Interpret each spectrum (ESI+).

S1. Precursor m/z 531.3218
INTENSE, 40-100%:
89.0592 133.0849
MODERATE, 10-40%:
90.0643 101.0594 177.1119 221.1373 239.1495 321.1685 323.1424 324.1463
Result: Low-mass fragments fit 89.0592 C4H9O2+. Commonly read as 89.0592 (polyethylene glycol unit), though other structures fit. Observed at 194 s.

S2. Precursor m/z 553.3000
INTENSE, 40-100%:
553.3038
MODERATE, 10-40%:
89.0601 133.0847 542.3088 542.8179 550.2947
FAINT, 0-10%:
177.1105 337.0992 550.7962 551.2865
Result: Low-mass fragments fit 89.0601 C4H9O2+. Commonly read as 89.0601 (polyethylene glycol unit), though other structures fit. Observed at 195 s.

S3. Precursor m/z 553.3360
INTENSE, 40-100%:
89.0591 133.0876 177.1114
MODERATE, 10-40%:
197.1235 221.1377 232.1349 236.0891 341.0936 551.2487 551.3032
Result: Low-mass fragments fit 89.0591 C4H9O2+. Commonly read as 89.0591 (polyethylene glycol unit), though other structures fit. Observed at 197 s.

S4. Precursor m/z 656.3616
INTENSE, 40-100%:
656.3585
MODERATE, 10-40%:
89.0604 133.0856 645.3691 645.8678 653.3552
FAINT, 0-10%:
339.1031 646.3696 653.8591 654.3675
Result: Low-mass fragments fit 89.0604 C4H9O2+. Commonly read as 89.0604 (polyethylene glycol unit), though other structures fit. Observed at 197 s.

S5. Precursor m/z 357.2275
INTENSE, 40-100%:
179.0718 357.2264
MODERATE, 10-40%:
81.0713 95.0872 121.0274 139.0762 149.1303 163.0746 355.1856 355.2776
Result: Best ion formula, uncertain: C19H33O6+. The call may need more than this one scan. Observed at 310 s.

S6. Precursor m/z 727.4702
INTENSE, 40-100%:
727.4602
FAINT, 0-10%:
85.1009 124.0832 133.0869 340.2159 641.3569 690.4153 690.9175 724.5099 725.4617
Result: Low-mass fragments fit 85.1009 C6H13+. Observed at 378 s.

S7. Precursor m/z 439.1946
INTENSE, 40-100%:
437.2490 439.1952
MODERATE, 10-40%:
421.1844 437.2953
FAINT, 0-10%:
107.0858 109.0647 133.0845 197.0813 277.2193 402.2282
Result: Mass differences fit H2O to 421.1844. Low-mass fragments fit 109.0647 C7H9O+, 107.0858 C8H11+. Observed at 222 s.

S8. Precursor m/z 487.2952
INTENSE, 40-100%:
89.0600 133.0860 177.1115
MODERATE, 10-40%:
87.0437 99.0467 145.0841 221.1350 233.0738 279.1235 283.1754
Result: Low-mass fragments fit 133.0860 C6H13O3+, 89.0600 C4H9O2+, 87.0437 C4H7O2+. Commonly read as 133.0860 (polyethylene glycol unit), 89.0600 (polyethylene glycol unit), though other structures fit. Observed at 190 s.

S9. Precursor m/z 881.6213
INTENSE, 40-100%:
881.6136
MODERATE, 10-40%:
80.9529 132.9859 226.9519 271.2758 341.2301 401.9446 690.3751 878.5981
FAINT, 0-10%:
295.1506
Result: No annotation. Observed at 462 s.

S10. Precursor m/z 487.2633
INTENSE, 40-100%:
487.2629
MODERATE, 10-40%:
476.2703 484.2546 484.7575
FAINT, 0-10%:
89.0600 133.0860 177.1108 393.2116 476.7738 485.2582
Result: Low-mass fragments fit 133.0860 C6H13O3+, 89.0600 C4H9O2+. Commonly read as 133.0860 (polyethylene glycol unit), 89.0600 (polyethylene glycol unit), though other structures fit. Observed at 186 s.

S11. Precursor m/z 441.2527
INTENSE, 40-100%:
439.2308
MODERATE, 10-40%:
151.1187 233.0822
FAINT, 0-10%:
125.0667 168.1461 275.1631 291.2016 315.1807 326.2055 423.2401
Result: Unassigned. Observed at 271 s.

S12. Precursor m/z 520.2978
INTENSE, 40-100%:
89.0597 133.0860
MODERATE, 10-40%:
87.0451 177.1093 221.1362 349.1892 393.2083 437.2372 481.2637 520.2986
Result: Low-mass fragments fit 133.0860 C6H13O3+, 89.0597 C4H9O2+. Commonly read as 133.0860 (polyethylene glycol unit), 89.0597 (polyethylene glycol unit), though other structures fit. Observed at 191 s.

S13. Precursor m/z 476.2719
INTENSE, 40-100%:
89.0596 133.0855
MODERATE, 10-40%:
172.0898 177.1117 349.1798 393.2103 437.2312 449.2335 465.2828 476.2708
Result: Low-mass fragments fit 89.0596 C4H9O2+. Commonly read as 89.0596 (polyethylene glycol unit), though other structures fit. Observed at 186 s.

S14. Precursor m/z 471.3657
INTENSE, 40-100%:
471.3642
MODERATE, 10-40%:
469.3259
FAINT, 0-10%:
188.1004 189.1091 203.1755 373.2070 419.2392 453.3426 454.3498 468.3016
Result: Unassigned. Observed at 422 s.

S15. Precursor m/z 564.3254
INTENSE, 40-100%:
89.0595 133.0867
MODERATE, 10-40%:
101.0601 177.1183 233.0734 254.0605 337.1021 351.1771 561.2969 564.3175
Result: Low-mass fragments fit 101.0601 C5H9O2+, 89.0595 C4H9O2+. Commonly read as 89.0595 (polyethylene glycol unit), though other structures fit. Observed at 197 s.

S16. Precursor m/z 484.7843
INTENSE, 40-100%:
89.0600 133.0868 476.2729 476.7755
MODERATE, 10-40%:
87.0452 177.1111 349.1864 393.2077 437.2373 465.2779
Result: Low-mass fragments fit 89.0600 C4H9O2+. Commonly read as 89.0600 (polyethylene glycol unit), though other structures fit. Observed at 186 s.

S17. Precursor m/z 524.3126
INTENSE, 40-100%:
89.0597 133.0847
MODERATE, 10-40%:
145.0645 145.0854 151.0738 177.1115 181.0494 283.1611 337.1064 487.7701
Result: Low-mass fragments fit 89.0597 C4H9O2+. Commonly read as 89.0597 (polyethylene glycol unit), though other structures fit. Observed at 185 s.

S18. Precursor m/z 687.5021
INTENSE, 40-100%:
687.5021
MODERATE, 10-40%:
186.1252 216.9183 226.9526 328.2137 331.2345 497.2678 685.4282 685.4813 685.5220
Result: Best ion formula, uncertain: C35H73N2NaO7P+. This ion alone may not settle the call. Observed at 475 s.

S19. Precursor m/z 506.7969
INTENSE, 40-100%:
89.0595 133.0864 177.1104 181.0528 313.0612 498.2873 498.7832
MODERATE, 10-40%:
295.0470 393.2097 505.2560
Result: Low-mass fragments fit 133.0864 C6H13O3+, 89.0595 C4H9O2+. Commonly read as 133.0864 (polyethylene glycol unit), 89.0595 (polyethylene glycol unit), though other structures fit. Observed at 190 s.

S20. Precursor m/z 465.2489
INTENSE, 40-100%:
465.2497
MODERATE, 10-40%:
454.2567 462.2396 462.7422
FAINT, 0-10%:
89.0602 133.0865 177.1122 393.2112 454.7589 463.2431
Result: Low-mass fragments fit 133.0865 C6H13O3+, 89.0602 C4H9O2+. Commonly read as 133.0865 (polyethylene glycol unit), 89.0602 (polyethylene glycol unit), though other structures fit. Observed at 183 s.

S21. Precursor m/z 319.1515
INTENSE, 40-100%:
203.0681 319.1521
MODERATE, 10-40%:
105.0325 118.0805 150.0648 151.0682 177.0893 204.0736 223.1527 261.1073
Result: Best ion formula, uncertain: C16H24NaO5+. Observed at 220 s.
Peak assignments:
  319.1521 C16H24NaO5+ (precursor)
  203.0681 C10H12NaO3+
  177.0893 C9H14NaO2+
  105.0325 C7H5O+
Ranked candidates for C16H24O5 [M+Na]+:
  CCC(C)(C)C(=O)OC1C2CC(C1OC)C1C(=O)OCC21 0.13
  CCC(C)(C)C(=O)OC12CC3CC(O)(CC(C1)C(=O)O3)C2 0.05
  other 0.82

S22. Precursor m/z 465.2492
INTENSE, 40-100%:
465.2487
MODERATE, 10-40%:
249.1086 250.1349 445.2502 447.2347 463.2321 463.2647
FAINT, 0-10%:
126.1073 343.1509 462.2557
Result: Not annotated. Observed at 264 s.

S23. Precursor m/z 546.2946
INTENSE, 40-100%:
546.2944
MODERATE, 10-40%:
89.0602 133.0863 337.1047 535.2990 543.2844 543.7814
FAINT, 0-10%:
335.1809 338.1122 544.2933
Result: Low-mass fragments fit 133.0863 C6H13O3+, 89.0602 C4H9O2+. Commonly read as 133.0863 (polyethylene glycol unit), 89.0602 (polyethylene glycol unit), though other structures fit. Observed at 185 s.

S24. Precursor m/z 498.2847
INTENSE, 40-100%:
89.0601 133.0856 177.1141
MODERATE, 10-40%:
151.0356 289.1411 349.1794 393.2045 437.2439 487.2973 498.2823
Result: Low-mass fragments fit 89.0601 C4H9O2+. Commonly read as 89.0601 (polyethylene glycol unit), though other structures fit. Observed at 190 s.

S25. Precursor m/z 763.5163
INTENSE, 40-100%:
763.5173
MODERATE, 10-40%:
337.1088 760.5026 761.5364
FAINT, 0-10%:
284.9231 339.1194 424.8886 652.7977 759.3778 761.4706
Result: Composition C38H76NaO13+; not identified further. This ion alone may not settle the call. Observed at 445 s.

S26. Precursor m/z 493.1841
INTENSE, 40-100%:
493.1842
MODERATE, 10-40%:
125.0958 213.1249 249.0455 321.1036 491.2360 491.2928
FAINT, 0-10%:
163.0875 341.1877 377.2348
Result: No annotation. Observed at 307 s.

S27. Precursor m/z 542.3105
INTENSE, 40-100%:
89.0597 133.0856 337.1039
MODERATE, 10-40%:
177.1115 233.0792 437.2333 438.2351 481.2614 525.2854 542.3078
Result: Mass differences fit NH3 to 525.2854. Low-mass fragments fit 89.0597 C4H9O2+. Commonly read as 89.0597 (polyethylene glycol unit), though other structures fit. Observed at 194 s.

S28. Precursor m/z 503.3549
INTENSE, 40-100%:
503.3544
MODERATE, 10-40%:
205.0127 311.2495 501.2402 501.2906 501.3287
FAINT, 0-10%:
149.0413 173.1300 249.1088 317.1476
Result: No confident match or formula. Observed at 290 s.

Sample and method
Sample origin: Homo sapiens
MS platform: maXis
Preparation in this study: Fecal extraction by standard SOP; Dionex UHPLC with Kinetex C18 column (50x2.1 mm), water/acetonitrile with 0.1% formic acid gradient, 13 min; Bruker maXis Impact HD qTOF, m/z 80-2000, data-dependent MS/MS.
Material: feces
Project: Danone fermentation study
